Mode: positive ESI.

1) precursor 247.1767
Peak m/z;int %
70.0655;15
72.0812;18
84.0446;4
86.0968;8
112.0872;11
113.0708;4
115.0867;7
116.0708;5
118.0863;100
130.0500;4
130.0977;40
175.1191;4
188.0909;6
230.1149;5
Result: Fragments with one fitting formula: 130.0977 C5H12N3O+, 118.0863 C5H12NO2+, 116.0708 C5H10NO2+, 115.0867 C5H11N2O+, 112.0872 C5H10N3+, 86.0968 C5H12N+, 72.0812 C4H10N+, 70.0655 C4H8N+. Candidate ion formulas, none certain: C10H23N4O3+ (score 0.38, explains 81%). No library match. Eluted at 0.3 min.

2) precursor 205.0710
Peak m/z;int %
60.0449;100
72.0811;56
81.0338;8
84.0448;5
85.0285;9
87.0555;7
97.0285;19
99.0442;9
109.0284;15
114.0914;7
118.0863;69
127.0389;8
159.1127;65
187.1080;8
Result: Ion formula C8H13O6+; adduct and structure open. This scan alone may not settle the call. Some main peaks are unassigned, so the spectrum may be mixed. Eluted at 0.3 min.

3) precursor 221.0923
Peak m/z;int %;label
61.9477;1;
94.0654;3;
130.0653;34;C9H8N+
132.0448;15;C8H6NO+
157.0763;38;C10H9N2+
158.0604;61;C10H8NO+
175.0869;100;C10H11N2O+
176.0713;3;
177.1223;3;
186.0547;2;
203.0816;32;C11H11N2O2+
204.0656;3;
221.0923;14;C11H13N2O3+ precursor
Result: Tentatively Oxindolylalanine, NC(CC1C(=O)Nc2ccccc21)C(=O)O (C11H12N2O3, [M+H]+). Likely class: Indoles and derivatives. Confidence 0.64. Eluted at 0.4 min.
Chance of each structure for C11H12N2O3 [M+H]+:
- Oxindolylalanine, NC(CC1C(=O)Nc2ccccc21)C(=O)O 64%
- O=C(O)C1CC2c3ccccc3NOC2N1 4%
- 2-(3-amino-2-oxo-3,4-dihydro-1H-quinolin-4-yl)acetic acid, NC1C(=O)Nc2ccccc2C1CC(=O)O 4%
- O=C(O)C1CC2(O)c3ccccc3NC2N1 3%
- other 25%

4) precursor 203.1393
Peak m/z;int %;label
69.0704;3;
70.0655;2;
86.0966;100;C5H12N+
87.0442;3;
97.0650;3;
99.0442;3;
115.0394;3;
125.0600;4;C7H9O2+
130.0654;6;
139.0755;3;
143.0340;7;
153.0181;3;
157.0762;42;
167.0704;4;
Result: Likely formula C9H18N2O3 ([M+H]+, ion C9H19N2O3+). This scan alone may not settle the call. Confidence 0.72. Eluted at 0.4 min.

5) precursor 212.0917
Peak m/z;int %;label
88.9687;13;
89.0602;25;C4H9O2+
106.0657;15;C7H8N+
107.0495;15;C7H7O+
116.9642;11;
134.0602;78;C8H8NO+
162.0551;100;C9H8NO2+
163.0397;28;C9H7O3+
167.0711;24;C9H11O3+
168.0114;13;
194.0825;27;
194.1177;13;
195.1232;19;
212.0923;32;C10H14NO4+ precursor
Result: Tentatively 2-amino-1-(4-hydroxy-3,5-dimethoxyphenyl)ethanone, COc1cc(C(=O)CN)cc(OC)c1O (C10H13NO4, [M+H]+). Confidence 0.52. Eluted at 0.4 min.
Chance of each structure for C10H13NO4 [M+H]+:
- 2-amino-1-(4-hydroxy-3,5-dimethoxyphenyl)ethanone, COc1cc(C(=O)CN)cc(OC)c1O 52%
- other 48%

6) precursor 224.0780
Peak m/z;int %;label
57.9349;2;
70.0657;3;
89.9214;3;
93.0703;4;
108.0891;4;
122.0601;4;
126.1001;5;
132.0806;8;
136.0507;4;
146.8677;3;
165.0553;4;
166.0623;3;
178.0726;100;C7H8N5O+
224.0745;17;
Result: Likely formula C8H9N5O3 ([M+H]+, ion C8H10N5O3+). The call may need more than this one scan. Confidence 0.70. Eluted at 0.4 min.
Chance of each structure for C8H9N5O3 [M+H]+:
- 2-[(6-oxo-1,7-dihydropurin-2-yl)amino]propanoic acid, CC(Nc1nc2nc[nH]c2c(=O)[nH]1)C(=O)O 35%
- N2-Carboxyethyl-guanine, O=C(O)CCNc1nc2nc[nH]c2c(=O)[nH]1 6%
- other 59%

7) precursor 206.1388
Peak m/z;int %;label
58.0656;13;C3H8N+
76.0760;100;C3H10NO+
102.0551;27;C4H8NO2+
113.0599;15;C6H9O2+
125.0599;14;C7H9O2+
128.1071;15;C7H14NO+
146.0715;63;
153.0908;10;C9H13O2+
170.1179;16;C9H16NO2+
171.0656;18;
174.0777;10;
188.0822;21;
188.1284;37;C9H18NO3+
206.1382;57;C9H20NO4+ precursor
Result: [M+H]+ of C9H19NO4; a weak lead is Dexpanthenol, CC(C)(CO)C(O)C(=O)NCCCO or something close to it. Confidence 0.69. Eluted at 0.5 min.
Chance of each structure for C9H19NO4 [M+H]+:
- Dexpanthenol, CC(C)(CO)C(O)C(=O)NCCCO 17%
- other 83%

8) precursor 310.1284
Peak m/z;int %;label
70.0654;15;C4H8N+
95.0605;16;
120.0809;100;C8H10N+
127.0390;21;C6H7O3+
132.0811;32;C9H10N+
136.0755;18;C8H10NO+
166.0864;45;C9H12NO2+
219.1497;22;
237.1595;29;
244.0974;21;C14H14NO3+
264.1231;43;C14H18NO4+
264.1704;76;
292.1195;46;
310.1296;54;C15H20NO6+ precursor
Result: Likely formula C15H19NO6 ([M+H]+, ion C15H20NO6+). Confidence 0.79. Eluted at 0.5 min.

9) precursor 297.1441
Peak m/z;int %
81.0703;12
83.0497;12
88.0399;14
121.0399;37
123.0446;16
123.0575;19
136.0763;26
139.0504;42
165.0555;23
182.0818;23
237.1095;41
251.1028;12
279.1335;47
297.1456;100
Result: Neutral losses: H2O to 279.1335, C2H6O to 251.1028. Fragments with one fitting formula: 139.0504 C6H7N2O2+, 136.0763 C8H10NO+, 123.0446 C7H7O2+, 88.0399 C3H6NO2+, 83.0497 C5H7O+, 81.0703 C6H9+. No formula scored well. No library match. Eluted at 0.5 min.

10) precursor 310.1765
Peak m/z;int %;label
95.0605;6;C5H7N2+
97.0284;10;C5H5O2+
120.0807;45;C8H10N+
132.0812;6;C9H10N+
166.0864;25;C9H12NO2+
180.1523;6;
219.1502;13;C13H19N2O+
237.1602;23;C13H21N2O2+
264.1246;12;
264.1709;55;C14H22N3O2+
292.1183;28;
306.3680;6;
310.1761;100;C15H24N3O4+ precursor
Result: Likely formula C15H23N3O4 ([M+H]+, ion C15H24N3O4+). Likely class: Carboxylic acids and derivatives. Confidence 0.86. Eluted at 0.5 min.

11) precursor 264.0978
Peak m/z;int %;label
105.1115;4;
108.0881;4;
169.0861;16;C9H13O3+
183.1022;7;
193.0866;5;C11H13O3+
204.0770;100;C10H10N3O2+
211.0969;7;
229.1066;9;
233.8060;4;
246.0881;26;C12H12N3O3+
264.0987;47;C12H14N3O4+ precursor
Result: Likely formula C12H13N3O4 ([M+H]+, ion C12H14N3O4+). Confidence 0.76. Eluted at 0.5 min.

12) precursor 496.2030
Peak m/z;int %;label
123.8629;6;
127.0200;6;
130.8577;7;
167.0705;100;C9H11O3+
200.0645;6;
312.8731;13;
312.9088;14;
357.1042;6;C12H21O12+
492.6911;6;
Result: Tentative composition C20H34NO13+. Confidence 0.51. Eluted at 0.6 min.

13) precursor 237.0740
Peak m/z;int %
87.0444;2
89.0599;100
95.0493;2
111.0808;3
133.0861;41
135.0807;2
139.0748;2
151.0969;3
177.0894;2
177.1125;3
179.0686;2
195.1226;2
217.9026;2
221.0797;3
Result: Fragments with one fitting formula: 133.0861 C6H13O3+, 89.0599 C4H9O2+. No formula scored well. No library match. Eluted at 0.7 min.

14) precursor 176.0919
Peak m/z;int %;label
70.0655;49;
71.0495;6;C4H7O+
95.0492;12;C6H7O+
113.0598;49;C6H9O2+
113.0712;49;
114.0550;6;
115.0868;22;
116.0706;11;
123.0445;7;C7H7O2+
125.0030;7;
141.0547;89;C7H9O3+
141.0914;10;
159.0651;39;C7H11O4+
159.0767;100;
Result: Ion formula C7H14NO4+; adduct and structure open. Confidence 1.00. Eluted at 0.7 min.

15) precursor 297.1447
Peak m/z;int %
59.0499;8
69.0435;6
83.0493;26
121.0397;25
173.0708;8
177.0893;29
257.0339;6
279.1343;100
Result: Neutral losses: H2O to 279.1343. Candidate ion formulas, none certain: C14H21N2O5+ (score 0.90, explains 56%). Top candidate: [M+H]+ of C14H20N2O5. If C14H21N2O5+: assigned ions: 279.1343 C14H19N2O4+, 121.0397 C6H5N2O+, 83.0493 C5H7O+, 59.0499 C3H7O+. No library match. Eluted at 0.9 min.

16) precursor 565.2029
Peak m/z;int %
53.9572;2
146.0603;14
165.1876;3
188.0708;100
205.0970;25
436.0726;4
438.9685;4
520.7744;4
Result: Candidate ion formulas, none certain: C26H33N2O12+ (score 0.34, explains 67%). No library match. Eluted at 1.0 min.

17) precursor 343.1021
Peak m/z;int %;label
53.0692;5;
69.0343;7;C4H5O+
81.0338;11;C5H5O+
83.0898;5;
140.0472;11;C7H8O3+•
163.0757;8;C10H11O2+
181.0496;100;C9H9O4+
209.9202;7;
227.9790;6;
279.9582;7;
Result: [M+H-H2O]+ of C15H20O10; a weak lead is COc1cc(C(=O)OCC2OC(O)C(O)C(O)C2O)cc(OC)c1O or something close to it. Confidence 0.52. Eluted at 1.3 min.
Chance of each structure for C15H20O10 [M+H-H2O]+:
- COc1cc(C(=O)OCC2OC(O)C(O)C(O)C2O)cc(OC)c1O 47%
- Benzoic acid + 1O, 2MeO, O-Hex, COc1cc(C(=O)OC2OC(CO)C(O)C(O)C2O)cc(OC)c1O 5%
- other 48%

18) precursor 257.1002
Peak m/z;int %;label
95.0856;21;C7H11+
97.0650;15;C6H9O+
99.0443;34;C5H7O2+
123.0805;24;C8H11O+
125.0961;13;C8H13O+
133.0652;19;C9H9O+
137.0601;34;C8H9O2+
140.1073;24;
141.0914;17;C8H13O2+
165.0916;18;C10H13O2+
197.1174;28;
221.1172;18;
239.1270;16;
257.0997;100;C10H18NaO6+ precursor
Result: Likely formula C10H18O6 ([M+Na]+, ion C10H18NaO6+). Another ion of the same compound would help confirm this. Confidence 0.85. Eluted at 2.1 min.

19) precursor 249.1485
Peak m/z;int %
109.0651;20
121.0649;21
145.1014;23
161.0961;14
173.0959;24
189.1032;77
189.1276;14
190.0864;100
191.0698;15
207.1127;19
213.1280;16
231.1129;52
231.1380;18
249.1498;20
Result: Tentative composition C15H21O3+. Eluted at 2.3 min.

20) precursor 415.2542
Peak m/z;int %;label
71.0583;6;
89.0598;100;C4H9O2+ (*CCOCCO)
133.0858;45;C6H13O3+ (*CCOCCOCCO)
166.0242;6;
279.2855;6;
313.1013;10;
313.1325;12;
324.6923;6;
Result: Likely Nonaethylene glycol, OCCOCCOCCOCCOCCOCCOCCOCCOCCO (C18H38O10, [M+H]+). Confidence 0.82. Eluted at 2.5 min.
Chance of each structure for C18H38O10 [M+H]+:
- Nonaethylene glycol, OCCOCCOCCOCCOCCOCCOCCOCCOCCO 82%
- OCCOCCOCCOCC(COCCO)COCCOCCOCCO 4%
- other 14%

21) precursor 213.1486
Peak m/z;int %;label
93.0700;63;C7H9+
95.0856;45;C7H11+
99.0442;41;C5H7O2+
107.0856;41;C8H11+
119.0856;42;C9H11+
135.0808;37;C9H11O+
135.1169;83;C10H15+
137.0962;78;C9H13O+
153.0910;39;C9H13O2+
155.1068;49;C9H15O2+
159.1170;48;C12H15+
167.0705;100;
177.1277;48;C12H17O+
195.1017;50;
Result: Likely formula C12H20O3 ([M+H]+, ion C12H21O3+). Confidence 0.96. Eluted at 2.5 min.

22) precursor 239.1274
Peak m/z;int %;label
85.0650;8;C5H9O+
95.0493;10;C6H7O+
97.0652;9;C6H9O+
99.0442;11;C5H7O2+
109.0650;10;C7H9O+
111.0806;100;C7H11O+
123.0806;22;C8H11O+
125.0961;9;C8H13O+
137.0961;11;C9H13O+
141.0915;8;C8H13O2+
161.0963;11;C11H13O+
203.1058;9;
221.1169;20;C13H17O3+
239.1270;19;C13H19O4+ precursor
Result: Ion formula C13H19O4+; adduct and structure open. This scan alone may not settle the call. Confidence 0.92. Eluted at 2.5 min.

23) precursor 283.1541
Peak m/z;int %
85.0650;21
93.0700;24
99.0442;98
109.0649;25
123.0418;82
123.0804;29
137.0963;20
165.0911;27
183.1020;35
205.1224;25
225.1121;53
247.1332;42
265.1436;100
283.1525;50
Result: Neutral losses: H2O to 265.1436, 2 H2O to 247.1332, C6H10O4 to 137.0963. Fragments with one fitting formula: 165.0911 C10H13O2+, 137.0963 C9H13O+, 123.0804 C8H11O+, 109.0649 C7H9O+, 99.0442 C5H7O2+, 93.0700 C7H9+, 85.0650 C5H9O+. No formula scored well. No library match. Eluted at 2.7 min.

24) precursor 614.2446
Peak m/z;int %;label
107.0492;4;C7H7O+
167.0704;100;C9H11O3+
181.0498;45;C9H9O4+
187.0757;7;C12H11O2+
219.1014;4;
221.0819;8;C12H13O4+
233.0813;32;C13H13O4+
235.0966;18;C13H15O4+
251.0921;11;C13H15O5+
255.1026;5;C16H15O3+
263.0919;9;C14H15O5+
367.4519;4;
417.1550;29;C22H25O8+
453.5521;4;
Result: [M+NH4]+ of C28H36O14; a weak lead is COc1cc(C(=O)C2COC(c3cc(OC)c(OC4OC(CO)C(O)C(O)C4O)c(OC)c3)C2CO)cc(OC)c1O or something close to it. Likely class: Lignan glycosides. Confidence 0.51. Eluted at 2.7 min.

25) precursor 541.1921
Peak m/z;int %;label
151.0756;25;C9H11O2+
152.0792;7;
181.0498;100;C9H9O4+
189.0910;9;C12H13O2+
219.1016;21;C13H15O3+
220.1049;10;
223.0966;5;C12H15O4+
256.1042;6;
287.1286;9;C17H19O4+
288.1318;11;
289.1075;9;C16H17O5+
314.1476;11;
331.1544;13;C19H23O5+
332.1584;16;
Result: Tentative composition C25H33O13+. This scan alone may not settle the call. Confidence 0.79. Eluted at 2.7 min.

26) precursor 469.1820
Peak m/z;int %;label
81.0338;31;C5H5O+
99.0443;16;C5H7O2+
109.0287;16;C6H5O2+
175.0872;8;C10H11N2O+
191.0817;100;C10H11N2O2+
218.1256;11;
235.1328;12;C14H19O3+
289.1184;19;C15H17N2O4+
307.1287;54;C15H19N2O5+
325.1401;53;C15H21N2O6+
331.1307;14;
349.1419;10;
415.1493;8;
433.1603;10;C21H25N2O8+
Result: Tentative composition C21H29N2O10+. Confidence 0.85. Eluted at 2.8 min.

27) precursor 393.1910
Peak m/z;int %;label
93.0701;7;C7H9+
99.0438;7;C5H7O2+
105.0693;7;C8H9+
109.0644;7;C7H9O+
123.0808;7;C8H11O+
137.0600;15;C8H9O2+
161.0595;16;C10H9O2+
163.0750;8;C10H11O2+
167.0708;23;C9H11O3+
177.0911;100;C11H13O2+
193.0863;63;C11H13O3+
216.8049;7;
295.2979;7;
393.1903;19;C21H29O7+ precursor
Result: Tentative composition C21H29O7+. Confidence 0.78. Eluted at 2.8 min.

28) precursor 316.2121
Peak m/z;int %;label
71.0494;9;C4H7O+
99.0442;100;C5H7O2+
127.1119;5;C8H15O+
163.0753;5;C10H11O2+
165.0914;14;C10H13O2+
177.0914;5;
183.1019;4;
221.1178;11;C13H17O3+
245.1171;6;
245.1536;9;C16H21O2+
263.1286;14;
263.1645;16;C16H23O3+
281.1392;35;
281.1751;16;C16H25O4+
Result: Likely formula C16H26O5 ([M+NH4]+, ion C16H30NO5+). Confidence 0.81. Eluted at 2.8 min.

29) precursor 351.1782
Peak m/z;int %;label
99.0441;28;C5H7O2+
107.0858;11;C8H11+
109.0649;17;C7H9O+
121.1011;11;C9H13+
123.0802;11;C8H11O+
125.0961;20;C8H13O+
139.0503;21;
183.1015;15;C10H15O3+
195.1018;10;C11H15O3+
209.1169;11;C12H17O3+
293.1743;14;C17H25O4+
315.1963;10;
333.2084;13;
351.1795;100;C17H28NaO6+ precursor
Result: Likely formula C17H28O6 ([M+Na]+, ion C17H28NaO6+). Confidence 0.76. Eluted at 2.9 min.

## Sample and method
Organism or sample type: Homo sapiens
Instrument: Q Exactive
Study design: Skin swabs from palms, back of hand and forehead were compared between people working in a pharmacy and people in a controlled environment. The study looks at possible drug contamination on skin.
Sample: material: skin swab
Dataset: Pharm vs Control Skin study
Tags: Skin, Metabolomics, Drugs
Accession: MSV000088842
